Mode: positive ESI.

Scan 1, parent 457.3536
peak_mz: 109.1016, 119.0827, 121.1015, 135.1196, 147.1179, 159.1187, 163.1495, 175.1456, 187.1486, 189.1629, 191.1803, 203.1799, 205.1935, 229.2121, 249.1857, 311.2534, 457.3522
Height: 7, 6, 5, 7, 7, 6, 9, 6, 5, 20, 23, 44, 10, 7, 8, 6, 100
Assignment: By mass alone: 121.1015 C9H13+, 109.1016 C8H13+. Retention time: 489 s.

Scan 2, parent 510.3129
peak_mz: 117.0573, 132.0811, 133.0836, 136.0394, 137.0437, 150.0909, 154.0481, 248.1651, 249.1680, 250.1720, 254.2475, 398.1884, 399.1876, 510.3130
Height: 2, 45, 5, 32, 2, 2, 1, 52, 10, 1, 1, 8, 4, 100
assignment: -, C9H10N+, -, C7H6NO2+, -, -, -, C15H22NO2+, -, -, -, -, -, C33H40N3O2+ (precursor)
Assignment: [M+H]+ of C33H39N3O2, probably Cyasorb, CCCCCCCCOc1ccc(-c2nc(-c3ccc(C)cc3C)nc(-c3ccc(C)cc3C)n2)c(O)c1. Likely class: Phenol ethers. Retention time: 673 s.
Possible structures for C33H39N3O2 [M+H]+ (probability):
Cyasorb, CCCCCCCCOc1ccc(-c2nc(-c3ccc(C)cc3C)nc(-c3ccc(C)cc3C)n2)c(O)c1, p=0.81
CCCCC(CC)COc1ccc(-c2nc(-c3ccc(C)cc3C)nc(-c3ccc(C)cc3C)n2)c(O)c1, p=0.03
not listed, p=0.16

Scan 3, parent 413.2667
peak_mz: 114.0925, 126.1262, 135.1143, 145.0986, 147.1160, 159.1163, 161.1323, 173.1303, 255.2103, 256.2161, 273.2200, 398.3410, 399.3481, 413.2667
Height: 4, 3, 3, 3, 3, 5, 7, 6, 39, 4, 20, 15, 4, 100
assignment: -, -, -, -, C11H15+, C12H15+, C12H17+, -, C19H27+, -, C17H30NaO+, -, -, C24H38NaO4+ (precursor)
Assignment: Ion C24H38NaO4+, likely [M+Na]+ of C24H38O4; structure open. Likely class: Steroids and steroid derivatives. A better scan would help confirm this. Retention time: 369 s.
Possible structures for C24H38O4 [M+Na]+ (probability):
3a,7k-chenodeoxy-cholic-acid, CC(CCC(=O)O)C1CCC2C3C(=O)CC4CC(O)CCC4(C)C3CCC12C, p=0.38
12-Ketolithocholic acid, CC(CCC(=O)O)C1CCC2C3CCC4CC(O)CCC4(C)C3CC(=O)C12C, p=0.08
12alpha-hydroxy-3-oxo-5beta-cholan-24-oate, CC(CCC(=O)O)C1CCC2C3CCC4CC(=O)CCC4(C)C3CC(O)C12C, p=0.06
3alpha,7beta-Dihydroxy-5beta-chol-22-en-24-oic Acid, CC(C=CC(=O)O)C1CCC2C3C(O)CC4CC(O)CCC4(C)C3CCC12C, p=0.03
not listed, p=0.45

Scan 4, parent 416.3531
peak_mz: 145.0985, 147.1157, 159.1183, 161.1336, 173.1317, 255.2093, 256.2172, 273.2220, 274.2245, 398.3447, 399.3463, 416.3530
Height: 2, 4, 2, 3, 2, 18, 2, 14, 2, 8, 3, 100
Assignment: Ion formula probably C27H46NO2+. The call may need more than this one scan. Retention time: 344 s.

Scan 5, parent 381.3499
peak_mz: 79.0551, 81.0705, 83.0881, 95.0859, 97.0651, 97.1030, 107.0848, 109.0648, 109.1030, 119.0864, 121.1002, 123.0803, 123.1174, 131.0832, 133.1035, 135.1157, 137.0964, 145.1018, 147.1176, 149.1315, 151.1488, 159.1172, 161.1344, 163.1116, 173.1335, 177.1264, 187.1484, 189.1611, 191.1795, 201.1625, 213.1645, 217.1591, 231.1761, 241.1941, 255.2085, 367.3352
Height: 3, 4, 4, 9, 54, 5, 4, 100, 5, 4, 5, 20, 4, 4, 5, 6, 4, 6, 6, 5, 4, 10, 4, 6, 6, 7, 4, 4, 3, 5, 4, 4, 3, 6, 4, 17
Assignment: By mass alone: 159.1172 C12H15+, 147.1176 C11H15+, 145.1018 C11H13+, 109.0648 C7H9O+, 97.0651 C6H9O+, 95.0859 C7H11+. Candidate ion formulas, none certain: C23H45N2O2+, score 0.14. Retention time: 643 s.

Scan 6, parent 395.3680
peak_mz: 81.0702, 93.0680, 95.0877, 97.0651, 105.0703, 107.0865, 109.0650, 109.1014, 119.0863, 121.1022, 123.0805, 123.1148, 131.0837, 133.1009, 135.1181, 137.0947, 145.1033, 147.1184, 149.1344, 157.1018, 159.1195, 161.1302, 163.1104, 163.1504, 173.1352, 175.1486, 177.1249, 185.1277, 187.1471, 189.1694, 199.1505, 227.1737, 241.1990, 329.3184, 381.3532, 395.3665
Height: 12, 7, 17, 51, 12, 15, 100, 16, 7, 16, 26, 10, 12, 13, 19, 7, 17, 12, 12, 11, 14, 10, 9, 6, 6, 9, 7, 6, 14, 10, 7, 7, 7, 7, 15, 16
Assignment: By mass alone: 157.1018 C12H13+, 133.1009 C10H13+, 123.0805 C8H11O+, 109.1014 C8H13+, 109.0650 C7H9O+, 105.0703 C8H9+, 97.0651 C6H9O+, 81.0702 C6H9+. Retention time: 658 s.

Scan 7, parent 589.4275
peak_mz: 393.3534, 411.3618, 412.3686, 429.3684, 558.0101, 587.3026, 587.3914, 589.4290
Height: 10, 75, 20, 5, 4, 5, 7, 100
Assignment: Candidate ion formulas, none certain: C39H57O4+, score 0.25. Retention time: 512 s.

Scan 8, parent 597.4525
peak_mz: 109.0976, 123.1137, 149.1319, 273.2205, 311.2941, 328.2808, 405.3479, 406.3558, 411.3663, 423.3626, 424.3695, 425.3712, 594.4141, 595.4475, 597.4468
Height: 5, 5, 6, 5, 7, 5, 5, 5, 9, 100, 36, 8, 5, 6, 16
assignment: -, -, C11H17+, C19H29O+, C20H39O2+, -, -, -, -, C30H47O+, C30H48O+•, -, -, -, C38H61O5+ (precursor)
Assignment: Ion C38H61O5+, likely [M+H]+ of C38H60O5; structure open. Likely class: Prenol lipids. Retention time: 595 s.
Possible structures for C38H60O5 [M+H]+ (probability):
C=C(C)C1CCC2(C=O)CCC3(C)C(CCC4C5(C)CCC(OC(=O)CC(C)(C)CC(=O)OC)C(C)(C)C5CCC43C)C12, p=0.19
C=C(C)C1CCC2(CC=O)CCC3(C)C(CCC4C5(C)CCC(OC(=O)CC(C)(C)CC(=O)O)C(C)(C)C5CCC43C)C12, p=0.03
not listed, p=0.78

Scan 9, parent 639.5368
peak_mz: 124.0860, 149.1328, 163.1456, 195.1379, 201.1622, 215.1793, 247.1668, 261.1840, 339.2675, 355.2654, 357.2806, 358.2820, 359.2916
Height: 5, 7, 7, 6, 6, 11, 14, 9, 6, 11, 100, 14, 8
assignment: -, C11H17+, -, C12H19O2+, -, C16H23+, -, C17H25O2+, C24H35O+, -, C24H37O2+, -, -
Assignment: Ion formula probably C42H71O4+. Likely class: Steroids and steroid derivatives. Retention time: 675 s.

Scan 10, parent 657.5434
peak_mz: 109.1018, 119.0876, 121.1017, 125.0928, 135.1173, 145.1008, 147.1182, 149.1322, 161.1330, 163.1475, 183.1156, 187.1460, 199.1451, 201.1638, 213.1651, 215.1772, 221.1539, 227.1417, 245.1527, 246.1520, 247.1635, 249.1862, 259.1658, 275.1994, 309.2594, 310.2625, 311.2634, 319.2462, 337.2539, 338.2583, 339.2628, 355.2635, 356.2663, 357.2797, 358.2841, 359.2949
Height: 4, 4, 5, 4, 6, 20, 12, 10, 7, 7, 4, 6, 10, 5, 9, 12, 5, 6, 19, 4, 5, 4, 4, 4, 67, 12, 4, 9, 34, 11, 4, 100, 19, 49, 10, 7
assignment: -, -, C9H13+, -, C10H15+, C11H13+, -, C11H17+, C12H17+, C12H19+, -, -, -, C15H21+, -, -, C14H21O2+, -, C16H21O2+, -, -, -, -, C18H27O2+, -, -, -, -, C24H33O+, -, -, C24H35O2+, -, C24H37O2+, -, C24H39O2+
Assignment: Ion C42H73O5+, likely [M+H]+ of C42H72O5; structure open. Retention time: 675 s.
Possible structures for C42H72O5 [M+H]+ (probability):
CCCCCCCCCCCCCCCCCC(=O)OC1CCC2(C)C(CCC3C2CC(=O)C2(C)C(C(C)CCC(=O)O)CCC32)C1 (in silico), p=0.15
CCCCCCC(O)CC=CCCCCCCCCOC(=O)CCC(C)C1CCC2C3CCC4CC(O)CCC4(C)C3CC(=O)C12C (in silico), p=0.03
not listed, p=0.82

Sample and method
Organism or sample type: Homo sapiens
Instrument: maXis
Study design: Untargeted LC-MS/MS metabolomics of human fecal samples extracted with methanol.
Preparation in this study: Standard methanol extraction of feces; C18 reversed-phase UHPLC; Bruker maXis Impact Q-TOF, positive mode LC-MS/MS.
Method: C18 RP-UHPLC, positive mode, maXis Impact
Material: feces
Extract: methanol
Title: DDW fecal samples
